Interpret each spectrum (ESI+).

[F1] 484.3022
484.3017 94 C24H42N3O7+ precursor
438.2964 16 C23H40N3O5+
384.2120 19
156.0769 50 C6H10N3O2+
120.0811 21 C8H10N+
110.0715 100 C5H8N3+
86.0966 66 C5H12N+
84.0809 14 C5H10N+
72.0811 13 C4H10N+
70.0655 42 C4H8N+
-> Likely formula C24H41N3O7 ([M+H]+, ion C24H42N3O7+). A better scan would help confirm this. Confidence 0.77. Retention 3.0 min.

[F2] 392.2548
279.1704 8 C15H23N2O3+
233.1649 23 C14H21N2O+
227.1755 10 C12H23N2O2+
199.1810 30 C11H23N2O+
150.0269 10
149.0235 65 C8H5O3+
120.0810 40 C8H10N+
86.0965 100 C5H12N+
71.0858 10 C5H11+
57.0704 7 C4H9+
-> Tentatively Leu-Leu-Phe, CC(C)CC(N)C(=O)NC(CC(C)C)C(=O)NC(Cc1ccccc1)C(=O)O or a related isomer (C21H33N3O4, [M+H]+). Confidence 0.52. Retention 3.0 min.
Structure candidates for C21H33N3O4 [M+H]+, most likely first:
- 0.23 Leu-Leu-Phe, CC(C)CC(N)C(=O)NC(CC(C)C)C(=O)NC(Cc1ccccc1)C(=O)O
- 0.10 Leu-Ile-Phe, CCC(C)C(NC(=O)C(N)CC(C)C)C(=O)NC(Cc1ccccc1)C(=O)O
- 0.06 Ile-Leu-Phe, CCC(C)C(N)C(=O)NC(CC(C)C)C(=O)NC(Cc1ccccc1)C(=O)O
- 0.06 Ile-Ile-Phe, CCC(C)C(N)C(=O)NC(C(=O)NC(Cc1ccccc1)C(=O)O)C(C)CC
- 0.55 not listed

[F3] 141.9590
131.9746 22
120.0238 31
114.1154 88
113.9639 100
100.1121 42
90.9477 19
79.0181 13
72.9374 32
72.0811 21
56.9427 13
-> Reads as inorganic or metal-containing ion. Confidence 0.80. Retention 3.0 min.

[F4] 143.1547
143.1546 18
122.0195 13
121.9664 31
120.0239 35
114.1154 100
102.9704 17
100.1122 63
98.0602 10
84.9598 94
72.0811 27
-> Likely formula C8H18N2 ([M+H]+, ion C8H19N2+). Retention 3.1 min.

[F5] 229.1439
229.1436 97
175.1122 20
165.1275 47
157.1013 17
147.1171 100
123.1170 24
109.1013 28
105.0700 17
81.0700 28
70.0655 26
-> Losses from the precursor: 3 H2O to 175.1122, CH2O2 + H2O to 165.1275. Fragments with one fitting formula: 165.1275 C11H17O+, 123.1170 C9H15+, 109.1013 C8H13+, 81.0700 C6H9+, 70.0655 C4H8N+. Commonly read as 70.0655 (proline immonium), though other structures fit. No confident formula. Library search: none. Retention 3.1 min.

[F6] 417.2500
286.1553 28 C16H20N3O2+
258.1602 100 C15H20N3O+
241.1335 57 C15H17N2O+
187.0869 23 C11H11N2O+
186.1281 31 C13H16N+
170.0602 29 C11H8NO+
159.0918 71 C10H11N2+
130.0654 40 C9H8N+
86.0965 34 C5H12N+
72.0811 21 C4H10N+
-> Tentatively CCC(C)C(NC(=O)C(NC(=O)C(N)Cc1c[nH]c2ccccc12)C(C)C)C(=O)O or a related isomer (C22H32N4O4, [M+H]+). Confidence 0.52. Retention 3.1 min.
Structure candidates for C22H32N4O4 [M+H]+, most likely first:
- 0.37 CCC(C)C(NC(=O)C(NC(=O)C(N)Cc1c[nH]c2ccccc12)C(C)C)C(=O)O
- 0.17 CC(C)CC(NC(=O)C(NC(=O)C(N)Cc1c[nH]c2ccccc12)C(C)C)C(=O)O
- 0.46 not listed

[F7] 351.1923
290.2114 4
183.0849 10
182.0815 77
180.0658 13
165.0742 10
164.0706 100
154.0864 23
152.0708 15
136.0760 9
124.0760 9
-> Fragments with one fitting formula: 154.0864 C8H12NO2+, 152.0708 C8H10NO2+, 136.0760 C8H10NO+, 124.0760 C7H10NO+. Tentative formulas, best first: C18H27N2O5+ (81% of fragment height). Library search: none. Retention 3.1 min.

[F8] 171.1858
171.1856 19 C10H23N2+ precursor
148.9771 10
142.1467 95
113.1074 26 C6H13N2+
111.0806 11
109.1013 10
100.1121 100 C6H14N+
89.0710 19
72.0810 14 C4H10N+
72.0447 10
-> Likely formula C10H22N2 ([M+H]+, ion C10H23N2+). Confidence 0.87. Retention 3.1 min.
Structure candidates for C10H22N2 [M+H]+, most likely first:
- 0.15 N,N,N',N'-tetraethylethene-1,2-diamine, CCN(C=CN(CC)CC)CC
- 0.85 not listed

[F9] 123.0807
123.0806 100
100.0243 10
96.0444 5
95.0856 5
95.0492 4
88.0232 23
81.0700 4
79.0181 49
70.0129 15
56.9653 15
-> Likely formula C8H10O ([M+H]+, ion C8H11O+). Retention 3.1 min.

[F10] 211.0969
150.0633 11
149.0599 100 C9H9O2+ (piece *CCOC(=O)c1ccccc1)
106.0370 5
105.0336 63 C7H5O+ benzoyl
95.0492 2
-> Likely 2-(2-Hydroxyethoxy)ethyl benzoate, O=C(OCCOCCO)c1ccccc1 (C11H14O4, [M+H]+). Likely class: Benzene and substituted derivatives. Confidence 0.76. Retention 3.2 min.
Structure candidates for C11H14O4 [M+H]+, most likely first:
- 0.76 2-(2-Hydroxyethoxy)ethyl benzoate, O=C(OCCOCCO)c1ccccc1
- 0.24 not listed

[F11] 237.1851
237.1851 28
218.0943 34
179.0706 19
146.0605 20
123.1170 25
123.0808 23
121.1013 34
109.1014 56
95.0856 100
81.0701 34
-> Fragments with one fitting formula: 123.1170 C9H15+, 123.0808 C8H11O+, 121.1013 C9H13+, 109.1014 C8H13+, 95.0856 C7H11+, 81.0701 C6H9+. No confident formula. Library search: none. Retention 3.2 min.

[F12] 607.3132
482.2292 17 C26H32N3O6+
464.2174 10 C26H30N3O5+
360.1637 19
359.1600 100 C19H23N2O5+
358.1525 20 C19H22N2O5+•
331.1656 11 C18H23N2O4+
120.0809 12 C8H10N+
89.0598 14
86.0965 25 C5H12N+
70.0654 10 C4H8N+
-> Likely formula C33H42N4O7 ([M+H]+, ion C33H43N4O7+). Likely class: Tetrapyrroles and derivatives. Confidence 0.75. Retention 3.2 min.

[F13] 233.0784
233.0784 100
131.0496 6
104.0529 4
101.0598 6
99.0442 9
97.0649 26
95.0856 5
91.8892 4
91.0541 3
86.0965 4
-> Fragments with one fitting formula: 101.0598 C5H9O2+, 99.0442 C5H7O2+, 97.0649 C6H9O+, 95.0856 C7H11+, 91.0541 C7H7+, 86.0965 C5H12N+. Commonly read as 86.0965 (leucine or isoleucine immonium), though other structures fit. No confident formula. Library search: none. Retention 3.2 min.

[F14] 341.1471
341.1471 100 C17H22N2NaO4+ precursor
218.0743 10
217.0710 73 C10H12NNaO3+•
202.0844 10 C10H13NNaO2+
184.0430 13
176.0707 7 C10H10NO2+
130.0656 6 C9H8N+
123.0443 6 C7H7O2+
86.0965 8 C5H12N+
70.0655 8 C4H8N+
-> Best ion formula, uncertain: C17H22N2NaO4+. A better scan would help confirm this. Confidence 0.80. Retention 3.2 min.

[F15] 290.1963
273.1852 60
166.0865 100
149.0964 47 C10H13O+
135.0809 37 C9H11O+
121.0650 34 C8H9O+
119.0859 40 C9H11+
109.0650 58 C7H9O+
95.0855 37 C7H11+
81.0700 68 C6H9+
69.0702 36 C5H9+
-> Best ion formula, uncertain: C14H28NO5+. Another ion of the same compound would help confirm this. Confidence 0.57. Retention 3.2 min.

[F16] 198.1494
198.1493 100 C11H20NO2+ precursor
158.0031 60
152.1436 68 C10H18N+
135.1172 99 C10H15+
128.9510 44
125.0027 75
107.0856 49 C8H11+
106.9920 47
95.0855 51 C7H11+
69.0702 61 C5H9+
-> Best ion formula, uncertain: C11H20NO2+. A better scan would help confirm this. Confidence 0.68. Retention 3.3 min.

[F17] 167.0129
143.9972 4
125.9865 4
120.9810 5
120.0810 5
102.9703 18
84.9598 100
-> Reads as inorganic or metal-containing ion. Confidence 0.80. Retention 3.3 min.

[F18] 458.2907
458.2904 79 C27H40NO5+ precursor
415.3041 24
414.3002 77 C26H40NO3+
327.2281 23
295.2267 100 C18H31O3+
255.2067 45
140.0685 20
130.0866 48 C6H12NO2+
86.0965 22 C5H12N+
84.0809 83 C5H10N+
-> Best ion formula, uncertain: C27H40NO5+. Confidence 0.53. Retention 3.3 min.
Structure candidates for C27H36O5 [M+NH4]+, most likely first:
- 0.14 Scopadulin, CC1(O)CCC23CC1CC2CC(OC(=O)c1ccccc1)C1C(C)(C(=O)O)CCCC13C
- 0.86 not listed

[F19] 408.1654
374.1316 5
373.1282 18 C20H21O7+
357.1229 3
356.1209 25
355.1176 100 C20H19O6+
314.1103 10
313.1070 45 C18H17O5+
281.0809 8 C17H13O4+
271.0965 5 C16H15O4+
-> Tentatively COc1cc(CCC(=O)O)cc(-c2cc(CCC(=O)O)cc(OC)c2O)c1O (C20H22O8, [M+NH4]+). Confidence 0.64. Retention 3.3 min.
Structure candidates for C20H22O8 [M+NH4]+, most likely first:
- 0.64 COc1cc(CCC(=O)O)cc(-c2cc(CCC(=O)O)cc(OC)c2O)c1O
- 0.36 not listed

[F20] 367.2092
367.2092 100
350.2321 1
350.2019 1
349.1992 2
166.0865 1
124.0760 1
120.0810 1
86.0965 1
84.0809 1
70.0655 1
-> Losses from the precursor: H2O to 349.1992. Fragments with one fitting formula: 124.0760 C7H10NO+, 120.0810 C8H10N+, 86.0965 C5H12N+, 84.0809 C5H10N+, 70.0655 C4H8N+. Commonly read as 120.0810 (phenylalanine immonium), 86.0965 (leucine or isoleucine immonium), 84.0809 (lysine or pipecolate immonium), though other structures fit. No confident formula. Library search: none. Retention 3.3 min.

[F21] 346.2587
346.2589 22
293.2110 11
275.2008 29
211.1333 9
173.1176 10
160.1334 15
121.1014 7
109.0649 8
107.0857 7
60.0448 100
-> Tentative formulas, best first: C18H36NO5+ (92% of fragment height). Assuming C18H36NO5+: assigned ions: 293.2110 C18H29O3+, 275.2008 C18H27O2+, 173.1176 C9H17O3+, 160.1334 C8H18NO2+, 121.1014 C9H13+, 109.0649 C7H9O+, 107.0857 C8H11+, 60.0448 C2H6NO+. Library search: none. Retention 3.3 min.

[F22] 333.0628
333.0630 100 C12H14N4NaO4S+ precursor
210.1130 2
209.1051 2
166.0865 1 C9H12NO2+
164.0707 1 C9H10NO2+
148.0760 1 C9H10NO+
130.0659 1 C9H8N+
120.0811 2 C8H10N+
116.0706 3 C5H10NO2+
70.0655 1 C4H8N+
-> Likely Sulfadimethoxine, COc1cc(NS(=O)(=O)c2ccc(N)cc2)nc(OC)n1 (C12H14N4O4S, [M+Na]+). A better scan would help confirm this. Confidence 0.80. Retention 3.4 min.
Structure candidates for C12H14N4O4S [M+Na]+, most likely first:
- 0.80 Sulfadimethoxine, COc1cc(NS(=O)(=O)c2ccc(N)cc2)nc(OC)n1
- 0.20 not listed

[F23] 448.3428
431.3354 31
430.3317 100 C27H44NO3+
156.0768 17
136.0623 12
128.0709 36 C6H10NO2+
110.0715 32
100.0757 6 C5H10NO+
86.0966 6 C5H12N+
84.0809 5 C5H10N+
58.0656 5 C3H8N+
-> Best ion formula, uncertain: C27H46NO4+. Confidence 0.77. Retention 3.4 min.

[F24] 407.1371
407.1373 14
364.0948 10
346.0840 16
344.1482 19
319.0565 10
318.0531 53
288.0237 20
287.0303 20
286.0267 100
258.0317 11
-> Likely Amlodipine metabolite M9, CCOC(=O)c1c(COCCN)nc(C)c(C(=O)OC)c1-c1ccccc1Cl (C20H23ClN2O5, [M+H]+). Much of the strong signal is not assigned to this ion. Retention 3.5 min.

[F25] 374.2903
374.2906 22 C20H40NO5+ precursor
260.1857 6 C13H26NO4+
238.1801 6
195.1386 5 C12H19O2+
188.1649 25 C10H22NO2+
144.1386 21 C8H18NO+
88.0758 100 C4H10NO+
81.0701 5 C6H9+
70.0655 8 C4H8N+
62.0605 28 C2H8NO+
-> Likely formula C20H39NO5 ([M+H]+, ion C20H40NO5+). Confidence 0.79. Retention 3.5 min.

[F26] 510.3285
295.2266 41
277.2165 100 C18H29O2+
195.1389 33 C12H19O2+
189.1124 43 C9H17O4+
151.1119 42 C10H15O+
125.0965 39 C8H13O+
109.0286 67 C6H5O2+
81.0701 70 C6H9+
81.0336 42 C5H5O+
71.0858 36 C5H11+
-> Likely formula C24H44O10 ([M+NH4]+, ion C24H48NO10+). Confidence 0.86. Retention 3.5 min.

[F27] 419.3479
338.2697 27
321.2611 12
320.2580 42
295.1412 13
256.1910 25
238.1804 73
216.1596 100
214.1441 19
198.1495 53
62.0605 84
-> Fragments with one fitting formula: 62.0605 C2H8NO+. No confident formula. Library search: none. Retention 3.5 min.

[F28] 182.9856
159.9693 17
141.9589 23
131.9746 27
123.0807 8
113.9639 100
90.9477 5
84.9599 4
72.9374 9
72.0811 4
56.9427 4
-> Reads as inorganic or metal-containing ion. Confidence 0.80. Retention 3.5 min.

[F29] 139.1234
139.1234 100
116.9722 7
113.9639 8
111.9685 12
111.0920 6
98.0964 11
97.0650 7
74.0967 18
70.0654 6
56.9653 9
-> Best ion formula, uncertain: C8H15N2+. The call may need more than this one scan. Retention 3.5 min.

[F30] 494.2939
494.2935 14 C27H44NO5S+ precursor
416.3437 3
415.3403 29
414.3369 100 C27H44NO2+
397.3297 10
396.3264 30 C27H42NO+
184.0736 4
-> Likely formula C27H43NO5S ([M+H]+, ion C27H44NO5S+). Confidence 0.81. Retention 3.5 min.

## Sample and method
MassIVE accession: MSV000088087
